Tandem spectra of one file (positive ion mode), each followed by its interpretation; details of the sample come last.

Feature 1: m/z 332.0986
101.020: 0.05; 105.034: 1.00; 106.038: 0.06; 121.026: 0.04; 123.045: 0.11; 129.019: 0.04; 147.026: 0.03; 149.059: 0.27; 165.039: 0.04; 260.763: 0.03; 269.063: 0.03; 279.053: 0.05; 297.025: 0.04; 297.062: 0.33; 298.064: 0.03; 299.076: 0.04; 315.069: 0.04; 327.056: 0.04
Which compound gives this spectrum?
Best ion formula, uncertain: C13H18NO9+. A better scan would help confirm this. Confidence 0.69. tR 74 s.
Peak formulas, by exact mass: 105.034 C7H5O+ | 123.045 C7H7O2+ | 149.059 C9H9O2+ | 165.039 C5H9O6+ | 297.062 C13H13O8+

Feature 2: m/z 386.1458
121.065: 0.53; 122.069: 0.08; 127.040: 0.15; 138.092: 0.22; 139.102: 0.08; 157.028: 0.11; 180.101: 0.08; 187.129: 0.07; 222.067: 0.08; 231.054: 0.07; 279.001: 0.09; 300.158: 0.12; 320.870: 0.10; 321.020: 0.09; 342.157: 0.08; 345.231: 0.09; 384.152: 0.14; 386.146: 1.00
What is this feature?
Ion C17H24NO9+, likely [M+H]+ of C17H23NO9; structure open. A better scan would help confirm this. Confidence 0.86. tR 65 s.
Chance of each structure for C17H23NO9 [M+H]+: 0.17 NCCc1ccc(OC2OC(COC(=O)CC(=O)O)C(O)C(O)C2O)cc1 (in silico) | 0.83 none of these
Peak formulas, by exact mass: 121.065 C8H9O+ | 127.040 C6H7O3+ | 138.092 C8H12NO+ | 222.067 C15H10O2+• | 300.158 C15H24O6+• | 342.157 C16H24NO7+ | 386.146 C17H24NO9+ (precursor)

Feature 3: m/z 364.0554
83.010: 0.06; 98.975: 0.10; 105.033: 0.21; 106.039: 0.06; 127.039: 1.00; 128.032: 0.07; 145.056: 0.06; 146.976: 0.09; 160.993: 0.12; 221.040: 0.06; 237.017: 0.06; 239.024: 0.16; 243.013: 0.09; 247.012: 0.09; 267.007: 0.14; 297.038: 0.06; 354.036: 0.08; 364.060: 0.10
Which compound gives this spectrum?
Unassigned. tR 75 s.

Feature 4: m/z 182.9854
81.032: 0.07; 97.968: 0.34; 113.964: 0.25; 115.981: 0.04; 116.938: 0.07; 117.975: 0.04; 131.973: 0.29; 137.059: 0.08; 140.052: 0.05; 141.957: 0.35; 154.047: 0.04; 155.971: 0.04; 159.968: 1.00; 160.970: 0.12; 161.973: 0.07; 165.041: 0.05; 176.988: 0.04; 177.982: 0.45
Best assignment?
Likely inorganic or metal-containing ion. Confidence 0.80. tR 78 s.

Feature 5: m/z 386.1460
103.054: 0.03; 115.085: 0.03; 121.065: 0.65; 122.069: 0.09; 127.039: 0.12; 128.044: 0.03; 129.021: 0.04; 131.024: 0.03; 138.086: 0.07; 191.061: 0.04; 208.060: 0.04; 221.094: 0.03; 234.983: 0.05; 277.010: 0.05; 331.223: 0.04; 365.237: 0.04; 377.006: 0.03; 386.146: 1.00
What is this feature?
Best ion formula, uncertain: C17H24NO9+. A better scan would help confirm this. Confidence 0.84. tR 73 s.
Peak formulas, by exact mass: 103.054 C8H7+ | 121.065 C8H9O+ | 127.039 C6H7O3+ | 208.060 C10H10NO4+ | 386.146 C17H24NO9+ (precursor)

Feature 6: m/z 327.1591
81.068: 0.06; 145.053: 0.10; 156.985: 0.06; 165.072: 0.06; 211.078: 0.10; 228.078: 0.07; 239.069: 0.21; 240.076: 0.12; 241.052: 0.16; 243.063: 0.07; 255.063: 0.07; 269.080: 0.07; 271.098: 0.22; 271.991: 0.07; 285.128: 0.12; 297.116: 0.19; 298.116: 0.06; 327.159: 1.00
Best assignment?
Ion C20H23O4+, likely [M+H]+ of C20H22O4; structure open. tR 61 s.

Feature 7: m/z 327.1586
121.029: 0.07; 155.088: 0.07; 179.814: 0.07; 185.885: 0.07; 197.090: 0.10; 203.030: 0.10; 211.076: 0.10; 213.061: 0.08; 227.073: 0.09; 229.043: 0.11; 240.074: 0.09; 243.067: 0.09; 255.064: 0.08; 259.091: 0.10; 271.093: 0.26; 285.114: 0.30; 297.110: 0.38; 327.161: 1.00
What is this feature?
Best ion formula, uncertain: C20H23O4+. tR 59 s.

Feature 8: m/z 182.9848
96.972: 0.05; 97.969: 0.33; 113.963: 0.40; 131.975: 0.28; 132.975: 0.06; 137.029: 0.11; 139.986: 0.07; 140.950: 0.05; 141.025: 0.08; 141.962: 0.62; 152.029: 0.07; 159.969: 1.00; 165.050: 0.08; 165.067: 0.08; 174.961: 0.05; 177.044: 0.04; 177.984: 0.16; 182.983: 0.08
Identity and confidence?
Likely inorganic or metal-containing ion. Confidence 0.80. tR 77 s.

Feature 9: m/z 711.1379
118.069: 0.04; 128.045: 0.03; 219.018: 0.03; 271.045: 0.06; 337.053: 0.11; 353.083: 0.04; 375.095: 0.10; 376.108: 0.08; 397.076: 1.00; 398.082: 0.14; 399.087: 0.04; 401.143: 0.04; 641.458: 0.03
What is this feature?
Best ion formula, uncertain: C28H32NaO20+. Confidence 0.61. tR 77 s.
Peak formulas, by exact mass: 271.045 C11H11O8+ | 337.053 C13H14NaO9+

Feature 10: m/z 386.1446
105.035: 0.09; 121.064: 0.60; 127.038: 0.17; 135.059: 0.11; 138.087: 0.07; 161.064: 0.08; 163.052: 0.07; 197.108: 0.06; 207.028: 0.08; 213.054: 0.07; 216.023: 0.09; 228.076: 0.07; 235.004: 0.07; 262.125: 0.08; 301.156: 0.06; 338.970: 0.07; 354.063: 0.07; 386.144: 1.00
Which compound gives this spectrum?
Composition C17H24NO9+; not identified further. A better scan would help confirm this. tR 74 s.

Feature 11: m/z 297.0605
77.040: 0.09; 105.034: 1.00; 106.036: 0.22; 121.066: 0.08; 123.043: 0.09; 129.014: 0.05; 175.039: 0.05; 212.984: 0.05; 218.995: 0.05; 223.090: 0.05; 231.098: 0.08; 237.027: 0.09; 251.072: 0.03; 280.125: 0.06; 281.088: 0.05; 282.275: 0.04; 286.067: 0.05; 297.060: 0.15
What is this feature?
Ion C13H13O8+, likely [M+H]+ of C13H12O8; structure open. A better scan would help confirm this. Confidence 0.72. tR 71 s.
Chance of each structure for C13H12O8 [M+H]+: 0.08 2-(2-benzoyloxy-2-oxoethyl)-2-hydroxybutanedioic acid, O=C(O)CC(O)(CC(=O)OC(=O)c1ccccc1)C(=O)O | 0.05 2-benzoyloxypropane-1,2,3-tricarboxylic acid, O=C(O)CC(CC(=O)O)(OC(=O)c1ccccc1)C(=O)O | 0.87 none of these
Peak formulas, by exact mass: 105.034 C7H5O+ | 175.039 C10H7O3+ | 297.060 C13H13O8+ (precursor)

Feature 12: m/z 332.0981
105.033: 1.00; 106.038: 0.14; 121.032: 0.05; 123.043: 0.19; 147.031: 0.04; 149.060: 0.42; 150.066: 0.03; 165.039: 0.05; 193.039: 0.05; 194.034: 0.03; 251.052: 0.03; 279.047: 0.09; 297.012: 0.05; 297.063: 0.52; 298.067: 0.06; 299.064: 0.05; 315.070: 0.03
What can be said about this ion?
Best ion formula, uncertain: C13H18NO9+. A better scan would help confirm this. Confidence 0.70. tR 73 s.
Peak formulas, by exact mass: 105.033 C7H5O+ | 149.060 C9H9O2+ | 165.039 C5H9O6+

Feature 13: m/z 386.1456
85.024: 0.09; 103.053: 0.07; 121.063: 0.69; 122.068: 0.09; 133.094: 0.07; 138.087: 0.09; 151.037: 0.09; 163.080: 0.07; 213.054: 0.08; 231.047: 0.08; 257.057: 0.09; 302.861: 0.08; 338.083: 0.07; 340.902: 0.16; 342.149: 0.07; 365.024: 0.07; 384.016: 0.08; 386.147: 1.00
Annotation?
Composition C17H24NO9+; not identified further. A better scan would help confirm this. tR 68 s.

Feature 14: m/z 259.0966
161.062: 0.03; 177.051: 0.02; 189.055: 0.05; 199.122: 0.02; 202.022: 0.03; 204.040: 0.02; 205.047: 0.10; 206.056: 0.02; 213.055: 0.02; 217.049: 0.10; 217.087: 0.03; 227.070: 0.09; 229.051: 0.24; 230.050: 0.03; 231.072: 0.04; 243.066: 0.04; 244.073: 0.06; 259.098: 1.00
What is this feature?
Composition C15H15O4+; not identified further. A better scan would help confirm this. Confidence 0.98. tR 56 s.
Peak formulas, by exact mass: 189.055 C11H9O3+ | 213.055 C13H9O3+ | 217.087 C13H13O3+ | 227.070 C14H11O3+ | 229.051 C13H9O4+ | 243.066 C14H11O4+ | 244.073 C14H12O4+• | 259.098 C15H15O4+ (precursor)

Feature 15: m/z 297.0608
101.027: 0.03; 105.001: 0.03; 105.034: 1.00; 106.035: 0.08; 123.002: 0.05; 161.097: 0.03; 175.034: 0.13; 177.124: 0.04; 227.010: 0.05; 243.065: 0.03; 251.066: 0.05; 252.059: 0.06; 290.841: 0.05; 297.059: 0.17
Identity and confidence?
Ion C13H13O8+, likely [M+H]+ of C13H12O8; structure open. A better scan would help confirm this. Confidence 0.72. tR 72 s.
Chance of each structure for C13H12O8 [M+H]+: 0.08 2-(2-benzoyloxy-2-oxoethyl)-2-hydroxybutanedioic acid, O=C(O)CC(O)(CC(=O)OC(=O)c1ccccc1)C(=O)O | 0.05 2-benzoyloxypropane-1,2,3-tricarboxylic acid, O=C(O)CC(CC(=O)O)(OC(=O)c1ccccc1)C(=O)O | 0.87 none of these
Peak formulas, by exact mass: 105.034 C7H5O+ | 297.059 C13H13O8+ (precursor)

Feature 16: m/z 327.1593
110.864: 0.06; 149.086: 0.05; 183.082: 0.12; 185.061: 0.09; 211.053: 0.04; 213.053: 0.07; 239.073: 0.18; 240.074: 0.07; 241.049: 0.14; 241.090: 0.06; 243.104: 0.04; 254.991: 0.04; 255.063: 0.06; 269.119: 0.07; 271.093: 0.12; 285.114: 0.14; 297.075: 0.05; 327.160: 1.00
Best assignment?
Best ion formula, uncertain: C20H23O4+. tR 60 s.

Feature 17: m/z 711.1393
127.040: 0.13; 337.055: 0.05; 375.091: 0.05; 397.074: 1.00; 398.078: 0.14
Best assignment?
Best ion formula, uncertain: C28H32NaO20+. Confidence 0.61. tR 75 s.
Peak formulas, by exact mass: 397.074 C15H18NaO11+

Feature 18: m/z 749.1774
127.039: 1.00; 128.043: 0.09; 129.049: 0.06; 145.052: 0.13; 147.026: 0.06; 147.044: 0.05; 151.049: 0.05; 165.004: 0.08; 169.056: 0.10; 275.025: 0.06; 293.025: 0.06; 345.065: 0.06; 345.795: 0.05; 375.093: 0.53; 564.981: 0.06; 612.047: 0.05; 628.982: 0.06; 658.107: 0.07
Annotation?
Composition C30H37O22+; not identified further. A better scan would help confirm this. Confidence 0.96. tR 69 s.
Peak formulas, by exact mass: 127.039 C6H7O3+ | 147.044 C9H7O2+ | 165.004 C4H5O7+ | 275.025 C6H11O12+ | 345.065 C10H17O13+ | 375.093 C15H19O11+

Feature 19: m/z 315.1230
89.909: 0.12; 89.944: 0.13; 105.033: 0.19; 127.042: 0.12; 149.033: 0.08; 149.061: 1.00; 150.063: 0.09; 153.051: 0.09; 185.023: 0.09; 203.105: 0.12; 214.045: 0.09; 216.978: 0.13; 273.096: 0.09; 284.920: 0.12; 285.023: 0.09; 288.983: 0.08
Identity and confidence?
Best ion formula, uncertain: C18H19O5+. tR 50 s.

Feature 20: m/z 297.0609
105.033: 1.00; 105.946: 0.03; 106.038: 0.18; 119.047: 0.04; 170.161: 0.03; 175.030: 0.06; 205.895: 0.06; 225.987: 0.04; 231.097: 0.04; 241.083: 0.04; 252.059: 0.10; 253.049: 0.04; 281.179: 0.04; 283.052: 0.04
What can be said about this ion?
Ion C13H13O8+, likely [M+H]+ of C13H12O8; structure open. A better scan would help confirm this. Confidence 0.72. tR 73 s.
Chance of each structure for C13H12O8 [M+H]+: 0.08 2-(2-benzoyloxy-2-oxoethyl)-2-hydroxybutanedioic acid, O=C(O)CC(O)(CC(=O)OC(=O)c1ccccc1)C(=O)O | 0.05 2-benzoyloxypropane-1,2,3-tricarboxylic acid, O=C(O)CC(CC(=O)O)(OC(=O)c1ccccc1)C(=O)O | 0.87 none of these
Peak formulas, by exact mass: 105.033 C7H5O+

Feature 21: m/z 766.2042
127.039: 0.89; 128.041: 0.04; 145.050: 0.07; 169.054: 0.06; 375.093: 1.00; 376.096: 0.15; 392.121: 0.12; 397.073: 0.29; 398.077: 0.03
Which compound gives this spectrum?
Best ion formula, uncertain: C30H40NO22+. Another ion of the same compound would help confirm this. Confidence 0.65. tR 75 s.
Peak formulas, by exact mass: 127.039 C6H7O3+ | 145.050 C6H9O4+ | 375.093 C15H19O11+ | 392.121 C15H22NO11+ | 397.073 C24H13O6+

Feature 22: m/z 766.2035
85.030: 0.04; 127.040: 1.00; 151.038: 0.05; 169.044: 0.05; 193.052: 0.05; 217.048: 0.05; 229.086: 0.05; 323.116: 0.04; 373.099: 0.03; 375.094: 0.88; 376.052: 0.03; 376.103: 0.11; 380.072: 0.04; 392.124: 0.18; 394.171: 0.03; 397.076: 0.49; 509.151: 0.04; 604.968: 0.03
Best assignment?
Best ion formula, uncertain: C30H40NO22+. Another ion of the same compound would help confirm this. Confidence 0.53. tR 49 s.
Peak formulas, by exact mass: 127.040 C6H7O3+ | 229.086 C14H13O3+ | 375.094 C15H19O11+ | 376.103 C18H18NO8+ | 392.124 C23H20O6+• | 397.076 C17H17O11+ | 509.151 C20H29O15+

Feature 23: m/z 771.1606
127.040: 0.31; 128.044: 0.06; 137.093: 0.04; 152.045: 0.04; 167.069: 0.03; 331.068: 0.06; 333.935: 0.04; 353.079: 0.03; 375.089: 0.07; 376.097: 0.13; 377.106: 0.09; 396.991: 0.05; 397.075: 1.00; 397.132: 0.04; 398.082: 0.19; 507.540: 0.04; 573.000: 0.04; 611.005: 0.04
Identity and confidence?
Best ion formula, uncertain: C30H36NaO22+. Confidence 0.51. tR 55 s.
Peak formulas, by exact mass: 127.040 C6H7O3+ | 331.068 C13H15O10+ | 375.089 C13H20NaO11+ | 377.106 C13H22NaO11+ | 396.991 C11H9O16+ | 397.075 C15H18NaO11+ | 397.132 C13H26NaO12+ | 398.082 C15H19NaO11+•

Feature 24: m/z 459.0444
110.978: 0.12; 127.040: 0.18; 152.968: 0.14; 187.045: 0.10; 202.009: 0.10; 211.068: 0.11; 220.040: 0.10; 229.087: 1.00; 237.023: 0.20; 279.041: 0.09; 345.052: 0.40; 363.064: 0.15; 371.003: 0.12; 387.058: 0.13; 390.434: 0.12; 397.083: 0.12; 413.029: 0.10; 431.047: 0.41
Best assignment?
Fragments with one fitting formula: 127.040 C6H7O3+. tR 69 s.

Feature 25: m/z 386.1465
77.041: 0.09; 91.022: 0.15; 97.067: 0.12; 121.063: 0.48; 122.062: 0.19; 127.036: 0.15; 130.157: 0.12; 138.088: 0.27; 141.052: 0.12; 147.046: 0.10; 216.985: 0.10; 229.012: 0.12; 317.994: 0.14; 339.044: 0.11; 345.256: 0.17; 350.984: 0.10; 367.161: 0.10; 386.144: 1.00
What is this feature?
Best ion formula, uncertain: C17H24NO9+. A better scan would help confirm this. Much of the strong signal is not assigned to this ion. tR 67 s.

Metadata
Organism: Citrus sinensis
Mass spectrometer: maXis 4G
Preparation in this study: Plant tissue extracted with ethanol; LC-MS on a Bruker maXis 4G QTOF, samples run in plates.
This injection: genotype: rootstock: Swingle; strain: Valencia; material: Budwood; health: Sick; hlb disease rating: 4
Study: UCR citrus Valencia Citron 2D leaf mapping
